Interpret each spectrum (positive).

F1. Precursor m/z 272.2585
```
57.071 / 13 <C4H9+>
58.066 / 33 <C3H8N+>
71.086 / 8 <C5H11+>
85.102 / 4 <C6H13+>
104.071 / 40 <C4H10NO2+>
272.258 / 100 <C16H34NO2+ (precursor)>
```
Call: [M+H]+ of C16H33NO2; probably 2-(Dodecyldimethylammonio)acetate, CCCCCCCCCCCC[N+](C)(C)CC(=O)[O-] or a near isomer. Confidence 0.82. It comes off at 483 s.
Candidates for C16H33NO2 [M+H]+, with the chance of each: 2-(Dodecyldimethylammonio)acetate, CCCCCCCCCCCC[N+](C)(C)CC(=O)[O-] (82%); something else (18%)

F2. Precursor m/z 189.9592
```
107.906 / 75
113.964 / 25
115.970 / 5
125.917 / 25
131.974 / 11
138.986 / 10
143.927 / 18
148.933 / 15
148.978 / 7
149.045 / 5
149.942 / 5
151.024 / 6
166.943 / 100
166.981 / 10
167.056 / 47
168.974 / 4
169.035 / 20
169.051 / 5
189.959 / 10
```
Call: Reads as inorganic or metal-containing ion. Confidence 0.80. It comes off at 484 s.

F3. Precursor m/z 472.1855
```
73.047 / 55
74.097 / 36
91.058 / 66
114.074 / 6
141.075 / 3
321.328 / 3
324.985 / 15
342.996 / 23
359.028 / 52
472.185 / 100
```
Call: Reads as metal adduct ion. Confidence 0.95. It comes off at 487 s.

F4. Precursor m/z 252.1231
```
104.107 / 4 <C5H14NO+>
196.040 / 4
196.061 / 100 <C9H10NO4+ (loss of C4H8)>
224.092 / 75 <C11H14NO4+ (loss of C2H4)>
252.123 / 49 <C13H18NO4+ (precursor)>
```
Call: Likely CCOC(=O)c1cc(C(=O)OCC)c(C)nc1C (C13H17NO4, [M+H]+). Confidence 0.73. It comes off at 487 s.
Candidates for C13H17NO4 [M+H]+, with the chance of each: CCOC(=O)c1cc(C(=O)OCC)c(C)nc1C (73%); diethyl 2-ethylpyridine-3,5-dicarboxylate, CCOC(=O)c1cnc(CC)c(C(=O)OCC)c1 (8%); something else (19%)

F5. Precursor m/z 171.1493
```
55.055 / 10 <C4H7+>
57.070 / 6 <C4H9+>
72.045 / 86 <C3H6NO+ (loss of C6H13N)>
83.086 / 26 <C6H11+ (loss of C3H8N2O)>
89.071 / 100 <C3H9N2O+ (loss of C6H10)>
89.940 / 17
107.951 / 10
125.961 / 10
130.967 / 17
148.977 / 47
171.150 / 92 <C9H19N2O+ (precursor)>
```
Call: Ion C9H19N2O+, likely [M+H]+ of C9H18N2O; structure open. Confidence 0.88. It comes off at 489 s.
Candidates for C9H18N2O [M+H]+, with the chance of each: 3-Cyclohexyl-1,1-dimethylurea, CN(C)C(=O)NC1CCCCC1 (49%); something else (51%)

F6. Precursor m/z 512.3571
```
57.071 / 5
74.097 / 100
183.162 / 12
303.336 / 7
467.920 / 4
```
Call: Formula candidates: C28H50NO7+ (score 0.15, explains 55%). Small ions: 74.097 C4H12N+. It comes off at 491 s.

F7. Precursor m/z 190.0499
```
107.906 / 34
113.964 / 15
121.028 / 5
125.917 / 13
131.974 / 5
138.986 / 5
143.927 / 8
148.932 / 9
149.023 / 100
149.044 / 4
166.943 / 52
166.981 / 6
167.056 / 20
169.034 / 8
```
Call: Ion formula probably C10H8NO3+. Some main peaks are unassigned, so the spectrum may be mixed. It comes off at 491 s.

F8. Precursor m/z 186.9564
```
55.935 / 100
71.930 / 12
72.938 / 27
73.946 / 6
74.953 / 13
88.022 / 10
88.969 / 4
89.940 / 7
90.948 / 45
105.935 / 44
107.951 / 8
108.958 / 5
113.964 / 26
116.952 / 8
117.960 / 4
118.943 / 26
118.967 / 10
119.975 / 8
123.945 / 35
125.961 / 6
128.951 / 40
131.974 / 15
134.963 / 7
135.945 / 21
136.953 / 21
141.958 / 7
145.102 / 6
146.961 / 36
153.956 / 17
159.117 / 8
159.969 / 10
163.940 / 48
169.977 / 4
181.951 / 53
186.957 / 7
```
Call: Reads as inorganic or metal-containing ion. Confidence 0.80. It comes off at 493 s.

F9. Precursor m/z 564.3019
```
55.055 / 13 <C4H7+>
57.071 / 9 <C4H9+>
57.977 / 5
74.097 / 100
101.060 / 12 <C5H9O2+>
111.045 / 25 <C6H7O2+>
129.055 / 56 <C6H9O3+>
133.086 / 6 <C6H13O3+>
147.065 / 22 <C6H11O4+>
152.999 / 5
161.867 / 5
168.176 / 5 <C11H22N+>
183.102 / 12 <C10H15O3+>
201.112 / 64 <C10H17O4+>
219.127 / 23
241.179 / 6
405.759 / 5
```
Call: Ion formula probably C26H46NO12+. Confidence 0.50. It comes off at 495 s.

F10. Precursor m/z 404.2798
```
57.071 / 6 <C4H9+>
74.097 / 100 <C4H12N+>
75.100 / 11
216.803 / 10
216.829 / 9
303.317 / 5
```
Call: Ion formula probably C24H38NO4+. Another ion of the same compound would help confirm this. Confidence 0.76. It comes off at 496 s.

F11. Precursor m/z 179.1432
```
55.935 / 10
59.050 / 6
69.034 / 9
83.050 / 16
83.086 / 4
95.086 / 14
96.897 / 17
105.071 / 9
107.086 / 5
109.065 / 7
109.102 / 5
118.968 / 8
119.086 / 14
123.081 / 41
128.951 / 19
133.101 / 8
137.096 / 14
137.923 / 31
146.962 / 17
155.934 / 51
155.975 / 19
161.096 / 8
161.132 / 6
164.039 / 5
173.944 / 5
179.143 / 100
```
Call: Ion formula C12H19O+; adduct and structure open. This scan alone may not settle the call. It comes off at 497 s.

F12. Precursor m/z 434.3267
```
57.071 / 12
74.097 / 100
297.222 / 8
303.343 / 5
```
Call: Formula candidates: C26H44NO4+ (score 0.56, explains 45%). If right, neutral C26H43NO4, [M+H]+. Assuming C26H44NO4+: fragment formulas: 74.097 C4H12N+, 57.071 C4H9+. It comes off at 499 s.

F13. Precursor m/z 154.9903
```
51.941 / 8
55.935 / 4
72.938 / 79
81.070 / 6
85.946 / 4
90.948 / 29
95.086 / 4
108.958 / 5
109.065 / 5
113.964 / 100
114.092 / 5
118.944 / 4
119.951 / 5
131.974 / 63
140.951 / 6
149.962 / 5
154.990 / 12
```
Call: Reads as inorganic or metal-containing ion. Confidence 0.80. It comes off at 500 s.

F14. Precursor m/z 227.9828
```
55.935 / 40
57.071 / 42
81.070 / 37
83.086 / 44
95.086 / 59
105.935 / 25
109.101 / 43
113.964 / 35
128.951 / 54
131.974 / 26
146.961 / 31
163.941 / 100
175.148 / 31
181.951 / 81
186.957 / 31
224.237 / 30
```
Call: Reads as iron adduct ion (FeC6H8N2O4+). This scan alone may not settle the call. Confidence 0.82. It comes off at 501 s.

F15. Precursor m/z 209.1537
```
57.071 / 6 <C4H9+>
69.071 / 3 <C5H9+>
83.044 / 3
85.029 / 3 <C4H5O2+>
93.070 / 5 <C7H9+>
95.086 / 3 <C7H11+>
97.110 / 3
107.086 / 5 <C8H11+>
117.959 / 15
121.102 / 4 <C9H13+ (loss of C4H8O2)>
135.080 / 4 <C9H11O+ (loss of C4H10O)>
135.970 / 4
153.091 / 12 <C9H13O2+ (loss of C4H8)>
185.928 / 3
193.122 / 6 <C12H17O2+ (loss of CH4)>
203.937 / 6
209.154 / 100 <C13H21O2+ (precursor)>
```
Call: Ion formula probably C13H21O2+. Confidence 0.81. It comes off at 508 s.

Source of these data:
Source given for the study: environmental samples
Acquired on: Q Exactive HF
Preparation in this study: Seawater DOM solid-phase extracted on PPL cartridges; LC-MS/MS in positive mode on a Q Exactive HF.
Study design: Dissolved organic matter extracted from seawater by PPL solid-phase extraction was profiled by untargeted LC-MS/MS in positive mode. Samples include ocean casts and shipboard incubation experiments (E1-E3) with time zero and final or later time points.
Method: LC-MS/MS positive mode, Q Exactive HF
Setting: incubation experiment E1
Extract: PPL solid-phase extraction
Material: seawater dissolved organic matter
Data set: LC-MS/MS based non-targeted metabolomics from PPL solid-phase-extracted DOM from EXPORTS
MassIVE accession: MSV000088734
